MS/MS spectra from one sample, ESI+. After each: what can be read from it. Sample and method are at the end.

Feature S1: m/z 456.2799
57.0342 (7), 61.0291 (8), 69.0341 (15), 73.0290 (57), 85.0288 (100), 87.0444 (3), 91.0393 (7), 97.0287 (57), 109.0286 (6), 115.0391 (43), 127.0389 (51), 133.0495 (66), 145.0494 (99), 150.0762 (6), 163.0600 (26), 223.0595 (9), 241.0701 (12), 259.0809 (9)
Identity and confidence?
Tentatively CCCCCCCCOC1OC(COC2OC(C)C(O)C(O)C2O)C(O)C(O)C1O or a related isomer (C20H38O10, [M+NH4]+). Class: Fatty Acyls. (p = 0.52). Observed at 353 s.
Annotated peaks: 241.0701 = C11H13O6+; 223.0595 = C11H11O5+; 163.0600 = C6H11O5+; 150.0762 = C5H12NO4+; 145.0494 = C6H9O4+; 133.0495 = C5H9O4+; 127.0389 = C6H7O3+; 115.0391 = C5H7O3+; 109.0286 = C6H5O2+; 97.0287 = C5H5O2+; 91.0393 = C3H7O3+; 85.0288 = C4H5O2+; 73.0290 = C3H5O2+; 69.0341 = C4H5O+; 61.0291 = C2H5O2+; 57.0342 = C3H5O+

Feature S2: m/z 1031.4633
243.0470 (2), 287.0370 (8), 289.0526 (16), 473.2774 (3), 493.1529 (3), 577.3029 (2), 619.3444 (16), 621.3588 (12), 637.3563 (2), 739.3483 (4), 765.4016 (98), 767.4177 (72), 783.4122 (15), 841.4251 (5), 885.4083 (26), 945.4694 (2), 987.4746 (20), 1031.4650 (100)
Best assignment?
Likely Nicotianoside IV, C=CC(C)(CCC=C(C)CCC=C(C)CCC=C(C)COC1OC(CO)C(OC2OC(C)C(O)C(O)C2O)C(O)C1O)OC1OC(COC(=O)CC(=O)O)C(OC2OC(C)C(O)C(O)C2O)C(O)C1O or a close isomer (C47H76O23, [M+Na]+). (p = 0.80). Observed at 354 s.
Chance of each structure for C47H76O23 [M+Na]+: C=CC(C)(CCC=C(C)CCC=C(C)CCC=C(C)COC1OC(COC(=O)CC(=O)O)C(OC2OC(C)C(O)C(O)C2O)C(O)C1O)OC1OC(CO)C(OC2OC(C)C(O)C(O)C2O)C(O)C1O (30%); Nicotianoside IV, C=CC(C)(CCC=C(C)CCC=C(C)CCC=C(C)COC1OC(CO)C(OC2OC(C)C(O)C(O)C2O)C(O)C1O)OC1OC(COC(=O)CC(=O)O)C(OC2OC(C)C(O)C(O)C2O)C(O)C1O (21%); other (49%)
Annotated peaks: 1031.4650 = C47H76NaO23+ precursor; 987.4746 = C46H76NaO21+; 885.4083 = C41H66NaO19+; 841.4251 = C35H69O22+; 783.4122 = C38H64NaO15+; 767.4177 = C38H64NaO14+; 765.4016 = C38H62NaO14+; 621.3588 = C32H54NaO10+; 619.3444 = C32H52NaO10+; 289.0526 = C9H14NaO9+; 287.0370 = C9H12NaO9+

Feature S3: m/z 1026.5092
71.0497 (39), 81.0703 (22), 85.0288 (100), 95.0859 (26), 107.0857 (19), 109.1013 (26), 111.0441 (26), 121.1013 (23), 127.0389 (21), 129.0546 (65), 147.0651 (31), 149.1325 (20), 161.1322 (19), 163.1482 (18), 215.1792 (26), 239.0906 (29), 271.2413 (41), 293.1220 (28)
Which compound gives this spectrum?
Tentatively C=CC(C)(CCC=C(C)CCC=C(C)CCC=C(C)COC1OC(COC(=O)CC(=O)O)C(OC2OC(C)C(O)C(O)C2O)C(O)C1O)OC1OC(CO)C(OC2OC(C)C(O)C(O)C2O)C(O)C1O or a related isomer (C47H76O23, [M+NH4]+). Class: Prenol lipids. (p = 0.52). Observed at 355 s.
Chance of each structure for C47H76O23 [M+NH4]+: C=CC(C)(CCC=C(C)CCC=C(C)CCC=C(C)COC1OC(COC(=O)CC(=O)O)C(OC2OC(C)C(O)C(O)C2O)C(O)C1O)OC1OC(CO)C(OC2OC(C)C(O)C(O)C2O)C(O)C1O (40%); Nicotianoside IV, C=CC(C)(CCC=C(C)CCC=C(C)CCC=C(C)COC1OC(CO)C(OC2OC(C)C(O)C(O)C2O)C(O)C1O)OC1OC(COC(=O)CC(=O)O)C(OC2OC(C)C(O)C(O)C2O)C(O)C1O (14%); other (46%)
Annotated peaks: 271.2413 = C20H31+; 239.0906 = C12H15O5+; 215.1792 = C16H23+; 163.1482 = C12H19+; 161.1322 = C12H17+; 149.1325 = C11H17+; 147.0651 = C6H11O4+; 129.0546 = C6H9O3+; 127.0389 = C6H7O3+; 121.1013 = C9H13+; 111.0441 = C6H7O2+; 109.1013 = C8H13+; 107.0857 = C8H11+; 95.0859 = C7H11+; 85.0288 = C4H5O2+; 81.0703 = C6H9+; 71.0497 = C4H7O+

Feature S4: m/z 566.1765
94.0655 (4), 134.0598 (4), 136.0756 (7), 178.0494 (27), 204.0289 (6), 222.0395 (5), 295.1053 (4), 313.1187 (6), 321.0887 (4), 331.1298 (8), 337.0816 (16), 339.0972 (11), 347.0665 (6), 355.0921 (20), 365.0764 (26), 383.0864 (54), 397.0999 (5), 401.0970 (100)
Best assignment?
Fragments with one fitting formula: 136.0756 C8H10NO+. Ranked ion formulas (unconfirmed): C28H28N3O10+ 0.24. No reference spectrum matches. Observed at 358 s.

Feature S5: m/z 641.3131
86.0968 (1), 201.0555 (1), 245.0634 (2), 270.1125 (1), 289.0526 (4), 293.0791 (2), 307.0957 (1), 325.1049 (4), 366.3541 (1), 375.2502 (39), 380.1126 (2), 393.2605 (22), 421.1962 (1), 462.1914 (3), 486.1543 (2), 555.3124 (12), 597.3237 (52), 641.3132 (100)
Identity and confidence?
C30H50NaO13+; most likely C30H50O13 as [M+Na]+. No structure assigned. (p = 0.78). Observed at 361 s.
Annotated peaks: 641.3132 = C30H50NaO13+ precursor; 597.3237 = C29H50NaO11+; 555.3124 = C27H48NaO10+; 393.2605 = C21H38NaO5+; 375.2502 = C21H36NaO4+; 289.0526 = C9H14NaO9+

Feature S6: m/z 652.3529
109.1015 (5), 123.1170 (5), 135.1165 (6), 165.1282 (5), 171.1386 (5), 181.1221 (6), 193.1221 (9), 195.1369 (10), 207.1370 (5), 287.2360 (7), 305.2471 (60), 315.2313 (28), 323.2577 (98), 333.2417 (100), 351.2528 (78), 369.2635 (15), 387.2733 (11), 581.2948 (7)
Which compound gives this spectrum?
Fragments with one fitting formula: 135.1165 C10H15+, 109.1015 C8H13+. No confident formula. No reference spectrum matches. Observed at 364 s.

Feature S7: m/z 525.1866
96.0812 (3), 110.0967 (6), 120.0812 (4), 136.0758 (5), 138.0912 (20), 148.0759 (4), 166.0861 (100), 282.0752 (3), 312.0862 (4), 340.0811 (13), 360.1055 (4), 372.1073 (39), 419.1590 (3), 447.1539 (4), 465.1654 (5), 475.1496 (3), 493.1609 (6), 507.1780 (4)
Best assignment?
Best ion formula, uncertain: C27H29N2O9+. (p = 0.66). Observed at 367 s.
Annotated peaks: 493.1609 = C26H25N2O8+; 465.1654 = C25H25N2O7+; 372.1073 = C19H18NO7+; 340.0811 = C18H14NO6+; 312.0862 = C17H14NO5+; 166.0861 = C9H12NO2+; 138.0912 = C8H12NO+; 136.0758 = C8H10NO+; 110.0967 = C7H12N+

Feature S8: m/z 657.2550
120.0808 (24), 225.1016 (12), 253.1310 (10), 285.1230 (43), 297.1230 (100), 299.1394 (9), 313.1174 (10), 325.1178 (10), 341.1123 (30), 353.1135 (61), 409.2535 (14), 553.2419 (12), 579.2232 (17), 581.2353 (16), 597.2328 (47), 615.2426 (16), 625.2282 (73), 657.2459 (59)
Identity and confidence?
Losses from the precursor: CH4O to 625.2282. Fragments with one fitting formula: 120.0808 C8H10N+. Ranked ion formulas (unconfirmed): C35H37N4O9+ 0.10. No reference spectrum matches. Observed at 367 s.

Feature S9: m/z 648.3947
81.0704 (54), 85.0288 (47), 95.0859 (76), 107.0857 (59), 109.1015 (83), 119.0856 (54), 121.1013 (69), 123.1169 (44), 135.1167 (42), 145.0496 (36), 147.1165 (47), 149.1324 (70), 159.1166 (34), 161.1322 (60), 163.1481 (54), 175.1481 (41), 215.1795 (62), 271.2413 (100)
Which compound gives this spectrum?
Tentatively Lyciumoside I, C=CC(C)(CCC=C(C)CCC=C(C)CCC=C(C)COC1OC(CO)C(O)C(O)C1O)OC1OC(CO)C(O)C(O)C1O or a related isomer (C32H54O12, [M+NH4]+). Class: Prenol lipids. (p = 0.54). Observed at 367 s.
Annotated peaks: 271.2413 = C20H31+; 215.1795 = C16H23+; 175.1481 = C13H19+; 163.1481 = C12H19+; 161.1322 = C12H17+; 159.1166 = C12H15+; 149.1324 = C11H17+; 147.1165 = C11H15+; 145.0496 = C6H9O4+; 135.1167 = C10H15+; 123.1169 = C9H15+; 121.1013 = C9H13+; 119.0856 = C9H11+; 109.1015 = C8H13+; 107.0857 = C8H11+; 95.0859 = C7H11+; 85.0288 = C4H5O2+; 81.0704 = C6H9+

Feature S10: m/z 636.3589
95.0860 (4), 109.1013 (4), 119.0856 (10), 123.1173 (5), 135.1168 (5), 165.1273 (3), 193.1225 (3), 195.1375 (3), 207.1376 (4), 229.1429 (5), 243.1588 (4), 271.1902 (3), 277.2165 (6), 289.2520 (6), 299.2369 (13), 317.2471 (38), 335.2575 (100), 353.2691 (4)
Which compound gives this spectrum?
C30H54NO13+; most likely C30H50O13 as [M+NH4]+. No structure assigned. (p = 0.86). Observed at 369 s.
Annotated peaks: 335.2575 = C21H35O3+; 317.2471 = C21H33O2+; 299.2369 = C21H31O+; 289.2520 = C20H33O+; 277.2165 = C18H29O2+; 243.1588 = C13H23O4+; 229.1429 = C12H21O4+; 207.1376 = C13H19O2+; 135.1168 = C10H15+; 123.1173 = C9H15+; 119.0856 = C9H11+

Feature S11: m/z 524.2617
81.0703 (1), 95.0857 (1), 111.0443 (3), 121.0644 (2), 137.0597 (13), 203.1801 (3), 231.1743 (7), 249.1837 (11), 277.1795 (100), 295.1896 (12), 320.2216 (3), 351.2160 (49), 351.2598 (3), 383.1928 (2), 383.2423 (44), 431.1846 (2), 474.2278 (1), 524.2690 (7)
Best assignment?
Losses from the precursor: C2H8NO4P to 383.2423. Fragments with one fitting formula: 137.0597 C8H9O2+. No confident formula. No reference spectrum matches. Observed at 369 s.

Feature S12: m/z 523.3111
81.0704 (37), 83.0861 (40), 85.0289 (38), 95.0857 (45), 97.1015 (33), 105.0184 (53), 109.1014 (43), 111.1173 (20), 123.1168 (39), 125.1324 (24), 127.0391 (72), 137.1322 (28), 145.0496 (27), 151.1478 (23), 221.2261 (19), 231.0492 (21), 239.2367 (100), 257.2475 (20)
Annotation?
C25H47O11+; most likely C25H46O11 as [M+H]+. No structure assigned. (p = 0.74). Observed at 371 s.
Annotated peaks: 257.2475 = C16H33O2+; 239.2367 = C16H31O+; 231.0492 = C9H11O7+; 221.2261 = C16H29+; 151.1478 = C11H19+; 145.0496 = C6H9O4+; 137.1322 = C10H17+; 127.0391 = C6H7O3+; 125.1324 = C9H17+; 123.1168 = C9H15+; 111.1173 = C8H15+; 109.1014 = C8H13+; 105.0184 = C3H5O4+; 97.1015 = C7H13+; 95.0857 = C7H11+; 85.0289 = C4H5O2+; 83.0861 = C6H11+; 81.0704 = C6H9+

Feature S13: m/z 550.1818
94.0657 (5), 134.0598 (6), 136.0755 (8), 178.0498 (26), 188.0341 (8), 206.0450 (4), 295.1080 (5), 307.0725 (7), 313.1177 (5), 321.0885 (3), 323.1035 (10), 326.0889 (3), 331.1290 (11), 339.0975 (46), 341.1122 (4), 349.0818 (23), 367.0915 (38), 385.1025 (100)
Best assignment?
C28H28N3O9+; most likely C28H27N3O9 as [M+H]+. No structure assigned. (p = 0.78). Observed at 371 s.
Annotated peaks: 385.1025 = C19H17N2O7+; 367.0915 = C19H15N2O6+; 349.0818 = C19H13N2O5+; 341.1122 = C18H17N2O5+; 339.0975 = C18H15N2O5+; 331.1290 = C17H19N2O5+; 323.1035 = C18H15N2O4+; 313.1177 = C17H17N2O4+; 295.1080 = C17H15N2O3+; 206.0450 = C10H8NO4+; 188.0341 = C10H6NO3+; 178.0498 = C9H8NO3+; 136.0755 = C8H10NO+; 134.0598 = C8H8NO+; 94.0657 = C6H8N+

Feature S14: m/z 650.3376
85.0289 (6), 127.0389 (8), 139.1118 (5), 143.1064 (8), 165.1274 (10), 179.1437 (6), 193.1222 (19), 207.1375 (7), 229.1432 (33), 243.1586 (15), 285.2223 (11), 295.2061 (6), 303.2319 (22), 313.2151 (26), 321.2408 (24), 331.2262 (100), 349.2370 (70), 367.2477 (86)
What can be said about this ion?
C30H52NO14+; most likely C30H48O14 as [M+NH4]+. No structure assigned. (p = 0.79). Observed at 372 s.
Annotated peaks: 367.2477 = C21H35O5+; 349.2370 = C21H33O4+; 331.2262 = C21H31O3+; 303.2319 = C20H31O2+; 295.2061 = C21H27O+; 243.1586 = C13H23O4+; 229.1432 = C12H21O4+; 207.1375 = C13H19O2+; 193.1222 = C12H17O2+; 179.1437 = C12H19O+; 165.1274 = C11H17O+; 143.1064 = C8H15O2+; 139.1118 = C9H15O+; 127.0389 = C6H7O3+; 85.0289 = C4H5O2+

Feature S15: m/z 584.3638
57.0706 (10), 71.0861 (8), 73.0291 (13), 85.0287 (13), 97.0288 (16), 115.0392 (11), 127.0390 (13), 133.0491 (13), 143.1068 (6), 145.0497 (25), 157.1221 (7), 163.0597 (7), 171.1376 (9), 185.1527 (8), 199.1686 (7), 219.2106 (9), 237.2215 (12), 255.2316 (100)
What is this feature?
Ranked ion formulas (unconfirmed): C27H54NO12+ 0.53. The first would be C27H50O12 as [M+NH4]+. If C27H54NO12+: fragment formulas: 255.2316 C16H31O2+, 237.2215 C16H29O+, 219.2106 C16H27+, 199.1686 C12H23O2+, 185.1527 C11H21O2+, 171.1376 C10H19O2+, 163.0597 C6H11O5+, 157.1221 C9H17O2+, 145.0497 C6H9O4+, 143.1068 C8H15O2+, 133.0491 C5H9O4+, 127.0390 C6H7O3+, 115.0392 C5H7O3+, 97.0288 C5H5O2+, 85.0287 C4H5O2+, 73.0291 C3H5O2+, 71.0861 C5H11+, 57.0706 C4H9+. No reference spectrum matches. Observed at 376 s.

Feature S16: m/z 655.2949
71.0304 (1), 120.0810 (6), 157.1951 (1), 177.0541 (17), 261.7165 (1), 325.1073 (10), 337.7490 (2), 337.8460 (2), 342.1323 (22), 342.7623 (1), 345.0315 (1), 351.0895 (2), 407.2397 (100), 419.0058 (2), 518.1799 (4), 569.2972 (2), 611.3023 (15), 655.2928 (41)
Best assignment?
Ion formula C30H48NaO14+; adduct and structure open. This scan alone may not settle the call. (p = 0.92). Observed at 377 s.
Annotated peaks: 655.2928 = C30H48NaO14+ precursor; 611.3023 = C29H48NaO12+; 407.2397 = C21H36NaO6+; 325.1073 = C19H17O5+; 177.0541 = C10H9O3+

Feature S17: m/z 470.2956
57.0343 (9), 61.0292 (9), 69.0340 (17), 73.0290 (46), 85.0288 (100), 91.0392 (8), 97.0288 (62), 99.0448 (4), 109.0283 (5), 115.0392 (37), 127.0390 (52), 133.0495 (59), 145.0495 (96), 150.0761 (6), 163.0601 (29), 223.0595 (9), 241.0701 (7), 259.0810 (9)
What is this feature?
C21H44NO10+; most likely C21H40O10 as [M+NH4]+. No structure assigned. Class: Fatty Acyls. (p = 0.84). Observed at 379 s.
Annotated peaks: 241.0701 = C11H13O6+; 223.0595 = C11H11O5+; 163.0601 = C6H11O5+; 150.0761 = C5H12NO4+; 145.0495 = C6H9O4+; 133.0495 = C5H9O4+; 127.0390 = C6H7O3+; 115.0392 = C5H7O3+; 109.0283 = C6H5O2+; 99.0448 = C5H7O2+; 97.0288 = C5H5O2+; 91.0392 = C3H7O3+; 85.0288 = C4H5O2+; 73.0290 = C3H5O2+; 69.0340 = C4H5O+; 61.0292 = C2H5O2+; 57.0343 = C3H5O+

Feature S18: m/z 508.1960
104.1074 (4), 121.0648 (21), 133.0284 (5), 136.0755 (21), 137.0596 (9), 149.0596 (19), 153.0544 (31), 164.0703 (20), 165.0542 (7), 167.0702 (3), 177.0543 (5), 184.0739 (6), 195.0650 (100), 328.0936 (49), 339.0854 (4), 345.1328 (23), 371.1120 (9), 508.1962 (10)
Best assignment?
Best ion formula, uncertain: C28H30NO8+. (p = 0.71). Observed at 391 s.
Annotated peaks: 508.1962 = C28H30NO8+ precursor; 371.1120 = C20H19O7+; 345.1328 = C19H21O6+; 328.0936 = C18H16O6+•; 195.0650 = C10H11O4+; 177.0543 = C10H9O3+; 165.0542 = C9H9O3+; 164.0703 = C9H10NO2+; 153.0544 = C8H9O3+; 149.0596 = C9H9O2+; 137.0596 = C8H9O2+; 136.0755 = C8H10NO+; 133.0284 = C8H5O2+; 121.0648 = C8H9O+

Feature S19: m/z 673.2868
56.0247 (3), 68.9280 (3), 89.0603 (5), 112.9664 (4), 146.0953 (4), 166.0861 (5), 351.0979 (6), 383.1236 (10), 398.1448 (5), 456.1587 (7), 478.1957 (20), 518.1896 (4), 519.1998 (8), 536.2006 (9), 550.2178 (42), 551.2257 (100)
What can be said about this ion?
C36H41N4O9+; most likely C36H40N4O9 as [M+H]+. No structure assigned. Class: Tetrapyrroles and derivatives. (p = 0.88). Observed at 392 s.
Annotated peaks: 550.2178 = C29H32N3O8+; 478.1957 = C26H28N3O6+; 398.1448 = C18H24NO9+; 383.1236 = C20H19N2O6+; 351.0979 = C19H15N2O5+; 166.0861 = C9H12NO2+

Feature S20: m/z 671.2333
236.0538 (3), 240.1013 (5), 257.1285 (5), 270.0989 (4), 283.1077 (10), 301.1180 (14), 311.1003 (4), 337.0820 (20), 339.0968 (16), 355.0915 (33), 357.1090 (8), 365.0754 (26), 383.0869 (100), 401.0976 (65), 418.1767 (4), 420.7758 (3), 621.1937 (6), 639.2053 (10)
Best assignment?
Best ion formula, uncertain: C35H35N4O10+. This ion alone may not settle the call. (p = 0.82). Observed at 394 s.
Annotated peaks: 401.0976 = C19H17N2O8+; 383.0869 = C19H15N2O7+; 357.1090 = C18H17N2O6+; 355.0915 = C18H15N2O6+; 339.0968 = C18H15N2O5+; 337.0820 = C18H13N2O5+; 301.1180 = C16H17N2O4+; 283.1077 = C16H15N2O3+; 257.1285 = C15H17N2O2+; 240.1013 = C15H14NO2+

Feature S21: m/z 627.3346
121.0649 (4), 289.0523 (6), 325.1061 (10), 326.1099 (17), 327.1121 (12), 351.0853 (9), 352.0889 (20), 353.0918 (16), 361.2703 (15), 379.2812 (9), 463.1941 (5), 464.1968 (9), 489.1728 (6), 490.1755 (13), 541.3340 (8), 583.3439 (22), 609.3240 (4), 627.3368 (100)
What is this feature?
Best ion formula, uncertain: C30H52NaO12+. This scan alone may not settle the call. Observed at 394 s.

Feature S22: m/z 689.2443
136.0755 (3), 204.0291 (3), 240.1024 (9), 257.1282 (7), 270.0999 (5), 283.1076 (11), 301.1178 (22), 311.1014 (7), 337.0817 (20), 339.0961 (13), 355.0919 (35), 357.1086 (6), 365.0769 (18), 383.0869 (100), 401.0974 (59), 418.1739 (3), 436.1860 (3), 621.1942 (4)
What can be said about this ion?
C35H37N4O11+; most likely C35H36N4O11 as [M+H]+. No structure assigned. Class: Tetrapyrroles and derivatives. (p = 0.86). Observed at 396 s.
Annotated peaks: 401.0974 = C19H17N2O8+; 383.0869 = C19H15N2O7+; 365.0769 = C19H13N2O6+; 357.1086 = C18H17N2O6+; 355.0919 = C18H15N2O6+; 337.0817 = C18H13N2O5+; 301.1178 = C16H17N2O4+; 283.1076 = C16H15N2O3+; 257.1282 = C15H17N2O2+; 240.1024 = C15H14NO2+

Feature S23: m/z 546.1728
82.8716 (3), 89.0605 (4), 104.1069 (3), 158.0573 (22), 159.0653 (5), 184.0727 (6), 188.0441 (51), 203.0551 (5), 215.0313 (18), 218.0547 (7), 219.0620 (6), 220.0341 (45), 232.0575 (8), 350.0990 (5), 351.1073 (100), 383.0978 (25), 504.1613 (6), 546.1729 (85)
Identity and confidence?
Ranked ion formulas (unconfirmed): C28H29NNaO9+ 0.23. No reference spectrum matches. Observed at 397 s.

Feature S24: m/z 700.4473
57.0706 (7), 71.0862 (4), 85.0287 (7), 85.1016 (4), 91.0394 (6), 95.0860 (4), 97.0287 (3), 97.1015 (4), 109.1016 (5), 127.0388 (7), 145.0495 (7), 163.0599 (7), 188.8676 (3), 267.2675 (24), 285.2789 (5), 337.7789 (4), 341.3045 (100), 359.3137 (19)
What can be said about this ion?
Best ion formula, uncertain: C33H66NO14+. Observed at 402 s.
Annotated peaks: 341.3045 = C21H41O3+; 285.2789 = C18H37O2+; 267.2675 = C18H35O+; 163.0599 = C6H11O5+; 145.0495 = C6H9O4+; 127.0388 = C6H7O3+; 109.1016 = C8H13+; 97.1015 = C7H13+; 95.0860 = C7H11+; 91.0394 = C3H7O3+; 85.0287 = C4H5O2+; 57.0706 = C4H9+

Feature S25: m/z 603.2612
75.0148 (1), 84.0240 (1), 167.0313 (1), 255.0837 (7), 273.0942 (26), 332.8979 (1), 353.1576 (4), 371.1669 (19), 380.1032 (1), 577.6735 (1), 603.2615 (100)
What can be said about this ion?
Best ion formula, uncertain: C27H46NaO11S+. What was isolated is the M+2 isotope of that ion. (p = 0.57). Observed at 404 s.

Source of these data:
Study organism: Viridiplantae
Acquired on: Orbitrap Fusion
Setting: botanical garden, adult live plants
Data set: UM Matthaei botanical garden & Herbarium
